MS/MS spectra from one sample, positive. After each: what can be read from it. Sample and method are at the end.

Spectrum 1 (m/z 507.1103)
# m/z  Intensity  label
153.0181  246  C7H5O4+
154.0232  45
192.0415  33  C10H8O4+•
507.1120  999  C21H24NaO13+ precursor
ID: Tentatively COc1cc(O)cc(OC)c1OC1OC(COC(=O)c2cc(O)c(O)c(O)c2)C(O)C(O)C1O or a related isomer (C21H24O13, [M+Na]+). Likely class: Organooxygen compounds. This ion alone may not settle the call. Confidence 0.52. Observed at 3.6 min.

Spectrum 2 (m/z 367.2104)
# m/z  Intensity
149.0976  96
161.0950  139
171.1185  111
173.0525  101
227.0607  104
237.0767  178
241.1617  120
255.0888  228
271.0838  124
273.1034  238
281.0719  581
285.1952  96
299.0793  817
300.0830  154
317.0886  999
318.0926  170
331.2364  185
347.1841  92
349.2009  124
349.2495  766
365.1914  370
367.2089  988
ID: Best ion formula, uncertain: C18H32NaO6+. The call may need more than this one scan. Much of the strong signal is not assigned to this ion. Observed at 4.7 min.

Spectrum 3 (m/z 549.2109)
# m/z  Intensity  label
119.0496  298  C8H7O+
147.0433  140  C9H7O2+
151.0750  275  C9H11O2+
153.0552  551  C8H9O3+
161.0593  166  C10H9O2+
167.0706  387  C9H11O3+
174.0675  290  C11H10O2+•
175.0733  140
177.0552  147  C10H9O3+
179.0716  176  C10H11O3+
187.0759  156  C12H11O2+
209.0816  285  C11H13O4+
251.1079  194  C17H15O2+
302.1985  362
307.0950  467  C19H15O4+
308.1027  280
309.1113  229  C19H17O4+
321.1116  162  C20H17O4+
339.1235  999  C20H19O5+
340.1289  475
341.1361  177
546.2915  205
ID: Best ion formula, uncertain: C31H33O9+. Confidence 0.74. Observed at 4.7 min.

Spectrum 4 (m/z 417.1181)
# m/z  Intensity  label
131.0497  376  C9H7O+
132.0571  479  C9H8O+•
133.0648  220  C9H9O+
145.0650  317  C10H9O+
160.0515  275  C10H8O2+•
161.0605  829  C10H9O2+
167.0707  639  C9H11O3+
173.0601  999  C11H9O2+
175.0752  188  C11H11O2+
177.0541  158  C10H9O3+
179.0335  197  C9H7O4+
180.0780  181  C10H12O3+•
190.0613  491
191.0691  165
192.0788  651  C11H12O3+•
203.0696  215  C12H11O3+
205.0859  899  C12H13O3+
207.0294  351  C10H7O5+
217.0857  616  C13H13O3+
315.0842  275
330.1118  188  C18H18O6+•
367.0821  672  C20H15O7+ (CH6O2 lost)
ID: Tentatively Cleomiscosin C, COc1cc(C2Oc3c(OC)cc4ccc(=O)oc4c3OC2CO)cc(OC)c1O or a related isomer (C21H20O9, [M+H]+). Confidence 0.52. Observed at 4.8 min.
Ranked candidates for C21H20O9 [M+H]+: Cleomiscosin C, COc1cc(C2Oc3c(OC)cc4ccc(=O)oc4c3OC2CO)cc(OC)c1O 21%; Clemiscosin D, COc1cc(C2Oc3c(c(OC)cc4ccc(=O)oc34)OC2CO)cc(OC)c1O 8%; Aleuritin, COc1cc(C2Oc3c(OC)cc4oc(=O)ccc4c3OC2CO)cc(OC)c1O 7%; something else 64%

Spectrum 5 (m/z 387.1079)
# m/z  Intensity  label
130.0423  272  C9H6O+•
131.0500  650  C9H7O+
147.0436  425  C9H7O2+
150.0671  249  C9H10O2+•
161.0592  209  C10H9O2+
162.0681  999  C10H10O2+•
167.0706  752  C9H11O3+
179.0340  290  C9H7O4+
191.0722  224
207.0281  431  C10H7O5+
209.0448  283  C10H9O5+
248.0821  232  C17H12O2+•
249.0912  273  C17H13O2+
276.0811  212
277.0862  390  C18H13O3+
293.0797  261  C18H13O4+ (C2H6O4 lost)
305.0810  545  C19H13O4+ (CH6O4 lost)
306.0901  262  C19H14O4+•
309.1109  283  C19H17O4+ (CH2O4 lost)
319.0960  212
337.0713  793  C19H13O6+ (CH6O2 lost)
337.1020  426
ID: Tentatively Cleomiscosin B, COc1cc(C2Oc3c(c(OC)cc4ccc(=O)oc34)OC2CO)ccc1O or a related isomer (C20H18O8, [M+H]+). Likely class: Coumarinolignans. Confidence 0.51. Observed at 4.8 min.
Ranked candidates for C20H18O8 [M+H]+: Cleomiscosin B, COc1cc(C2Oc3c(c(OC)cc4ccc(=O)oc34)OC2CO)ccc1O 15%; Cleomiscosin A, COc1cc(C2Oc3c(OC)cc4ccc(=O)oc4c3OC2CO)ccc1O 10%; something else 75%

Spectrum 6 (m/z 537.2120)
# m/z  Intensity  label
121.0294  82  C7H5O2+
137.0598  450  C8H9O2+
151.0387  49  C8H7O3+
161.0634  50
167.0710  261  C9H11O3+
217.0872  65  C13H13O3+
245.0773  50
265.0852  203  C17H13O3+
266.0919  59
281.1720  113
307.0942  297
308.1041  83
309.0591  51  C14H13O8+
309.1129  999  C19H17O4+
310.1161  408
311.1238  81
339.1241  174  C20H19O5+
340.1299  71
341.1390  473  C20H21O5+
342.1431  110
367.1144  55
367.1504  58
ID: Best ion formula, uncertain: C30H33O9+. Confidence 0.53. Observed at 4.9 min.

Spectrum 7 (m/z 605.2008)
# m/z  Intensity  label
137.0604  32  C8H9O2+
151.0395  23  C8H7O3+
153.0557  28  C8H9O3+
167.0711  27  C9H11O3+
189.0517  19  C9H10NaO3+
191.0703  40  C11H11O3+
323.0972  20
349.1966  17  C27H25+
355.1195  61
378.1081  53
379.1154  23  C20H20NaO6+
387.1376  17  C28H19O2+
390.1052  26
393.0944  61  C20H18NaO7+
395.1087  48  C20H20NaO7+
408.1180  388  C21H21NaO7+•
409.1249  91  C21H22NaO7+
410.1346  354
411.1366  88
412.1467  21
413.0921  17
605.2000  999  C31H34NaO11+ precursor
ID: Ion C31H34NaO11+, likely [M+Na]+ of C31H34O11; structure open. This scan alone may not settle the call. Confidence 0.86. Observed at 5.0 min.
Ranked candidates for C31H34O11 [M+Na]+: buddlenol A, COc1cc(C(O)C(CO)Oc2c(OC)cc(C3Oc4c(OC)cc(C=CC=O)cc4C3CO)cc2OC)ccc1O 36%; something else 64%

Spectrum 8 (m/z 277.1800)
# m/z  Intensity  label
93.0704  91  C7H9+
95.0866  236  C7H11+
97.0660  95  C6H9O+
105.0701  113  C8H9+
109.0649  496  C7H9O+
111.0813  100  C7H11O+
119.0851  90  C9H11+
121.1012  999  C9H13+
123.0809  733  C8H11O+
123.1162  105  C9H15+
131.0855  86  C10H11+
139.1118  399  C9H15O+
147.1161  95  C11H15+
149.0962  127  C10H13O+
157.1001  74
161.1326  116  C12H17+
167.1084  127
171.1184  99  C13H15+
173.1322  195  C13H17+
213.1637  254  C16H21+ (CH2O2 + H2O lost)
231.1742  335  C16H23O+ (CH2O2 lost)
277.1798  171  C17H25O3+ precursor
ID: Tentatively 13-Keto-8(14)-Podocarpen-18-oic acid, CC1(C(=O)O)CCCC2(C)C3CCC(=O)C=C3CCC12 (C17H24O3, [M+H]+). Confidence 0.60. Observed at 5.4 min.
Ranked candidates for C17H24O3 [M+H]+: 13-Keto-8(14)-Podocarpen-18-oic acid, CC1(C(=O)O)CCCC2(C)C3CCC(=O)C=C3CCC12 60%; CC1(C(=O)O)CCC2C(CCC3=CC(=O)CCC32C)C1 4%; CC(C)=C1CC(C)(C(=O)O)C23CCCC12CC(=O)CC3 3%; something else 33%

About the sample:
Sample origin: Mus musculus
Mass spectrometer: maXis
Preparation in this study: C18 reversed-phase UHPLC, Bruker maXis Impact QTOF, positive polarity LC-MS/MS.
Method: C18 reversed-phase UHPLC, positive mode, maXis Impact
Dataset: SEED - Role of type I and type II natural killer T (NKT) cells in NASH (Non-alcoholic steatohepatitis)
